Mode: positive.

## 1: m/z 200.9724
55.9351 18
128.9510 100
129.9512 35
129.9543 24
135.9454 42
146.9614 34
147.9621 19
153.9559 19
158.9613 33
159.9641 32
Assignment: Likely inorganic or metal-containing ion. Confidence 0.80. Eluted at 7.5 min.

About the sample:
Instrument: Q Exactive
Run type: blank
Method: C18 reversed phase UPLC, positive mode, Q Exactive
Data set: Massive Cotton pos gutcontent faeces
